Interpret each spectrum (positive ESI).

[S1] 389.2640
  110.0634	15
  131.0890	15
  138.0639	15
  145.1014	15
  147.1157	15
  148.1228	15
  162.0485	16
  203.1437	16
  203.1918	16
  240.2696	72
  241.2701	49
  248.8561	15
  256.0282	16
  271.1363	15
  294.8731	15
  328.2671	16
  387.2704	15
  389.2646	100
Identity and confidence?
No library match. No confident formula. By mass alone: 147.1157 C11H15+. It comes off at 8.8 min.

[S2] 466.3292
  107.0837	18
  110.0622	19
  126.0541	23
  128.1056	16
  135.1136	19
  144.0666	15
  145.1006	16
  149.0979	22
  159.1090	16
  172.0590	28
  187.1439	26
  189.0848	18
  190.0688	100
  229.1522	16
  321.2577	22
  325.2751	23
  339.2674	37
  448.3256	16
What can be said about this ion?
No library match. No confident formula. By mass alone: 145.1006 C11H13+, 126.0541 C6H8NO2+. It comes off at 8.9 min.

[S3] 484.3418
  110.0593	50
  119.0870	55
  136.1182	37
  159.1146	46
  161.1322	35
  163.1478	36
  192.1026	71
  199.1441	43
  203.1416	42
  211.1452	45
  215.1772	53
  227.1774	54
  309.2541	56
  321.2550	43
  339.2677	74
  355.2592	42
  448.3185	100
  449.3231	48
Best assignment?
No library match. No confident formula. Losses from the precursor: 2 H2O to 448.3185. By mass alone: 163.1478 C12H19+, 161.1322 C12H17+, 110.0593 C6H8NO+. It comes off at 8.9 min.

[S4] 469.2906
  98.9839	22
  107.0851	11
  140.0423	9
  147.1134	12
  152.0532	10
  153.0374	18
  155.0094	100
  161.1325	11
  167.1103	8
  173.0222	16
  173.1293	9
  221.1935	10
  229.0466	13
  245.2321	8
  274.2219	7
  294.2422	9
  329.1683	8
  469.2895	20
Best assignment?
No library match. No confident formula. By mass alone: 107.0851 C8H11+. It comes off at 9.7 min.

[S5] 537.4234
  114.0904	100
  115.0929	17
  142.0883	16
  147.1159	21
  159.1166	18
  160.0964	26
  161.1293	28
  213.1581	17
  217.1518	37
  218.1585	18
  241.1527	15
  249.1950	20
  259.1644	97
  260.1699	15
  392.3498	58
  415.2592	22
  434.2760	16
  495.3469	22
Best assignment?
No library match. No confident formula. By mass alone: 160.0964 C7H14NO3+, 159.1166 C12H15+, 147.1159 C11H15+, 114.0904 C6H12NO+. It comes off at 9.7 min.

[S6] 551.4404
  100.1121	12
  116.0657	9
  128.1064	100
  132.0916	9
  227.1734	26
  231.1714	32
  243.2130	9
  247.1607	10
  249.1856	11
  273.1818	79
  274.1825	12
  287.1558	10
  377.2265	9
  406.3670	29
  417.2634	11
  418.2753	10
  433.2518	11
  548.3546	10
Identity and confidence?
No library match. No confident formula. By mass alone: 128.1064 C7H14NO+, 100.1121 C6H14N+. It comes off at 9.9 min.

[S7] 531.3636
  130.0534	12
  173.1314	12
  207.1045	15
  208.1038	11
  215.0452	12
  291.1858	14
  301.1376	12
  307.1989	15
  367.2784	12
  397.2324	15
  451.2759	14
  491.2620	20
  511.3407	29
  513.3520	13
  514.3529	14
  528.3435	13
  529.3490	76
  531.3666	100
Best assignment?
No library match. No confident formula. Losses from the precursor: H2O to 513.3520. By mass alone: 173.1314 C13H17+. It comes off at 10.0 min.

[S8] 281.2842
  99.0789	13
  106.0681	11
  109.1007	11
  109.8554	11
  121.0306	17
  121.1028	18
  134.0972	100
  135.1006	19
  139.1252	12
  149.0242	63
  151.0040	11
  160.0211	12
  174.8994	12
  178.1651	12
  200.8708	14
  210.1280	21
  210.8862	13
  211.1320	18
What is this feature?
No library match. No confident formula. By mass alone: 109.1007 C8H13+. It comes off at 12.3 min.

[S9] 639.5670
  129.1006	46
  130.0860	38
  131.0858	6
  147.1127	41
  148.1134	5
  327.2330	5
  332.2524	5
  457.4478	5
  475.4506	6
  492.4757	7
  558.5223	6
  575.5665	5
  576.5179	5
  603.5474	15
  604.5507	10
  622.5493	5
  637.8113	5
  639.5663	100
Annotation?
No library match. No confident formula. By mass alone: 130.0860 C6H12NO2+. It comes off at 12.3 min.

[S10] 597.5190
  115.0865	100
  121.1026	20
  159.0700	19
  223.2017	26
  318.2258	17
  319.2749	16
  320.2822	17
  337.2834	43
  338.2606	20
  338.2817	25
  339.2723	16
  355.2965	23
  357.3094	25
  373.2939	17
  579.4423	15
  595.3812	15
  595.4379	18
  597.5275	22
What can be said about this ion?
Best ion formula, uncertain: C35H69N2O5+. A better scan would help confirm this. It comes off at 12.8 min.

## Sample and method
The study covers: Homo sapiens, Rattus norvegicus
MS platform: maXis
Preparation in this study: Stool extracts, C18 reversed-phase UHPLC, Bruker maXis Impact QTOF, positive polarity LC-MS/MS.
Material: stool
Method: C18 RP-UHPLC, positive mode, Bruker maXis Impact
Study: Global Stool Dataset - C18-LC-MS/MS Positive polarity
Tags: Stool
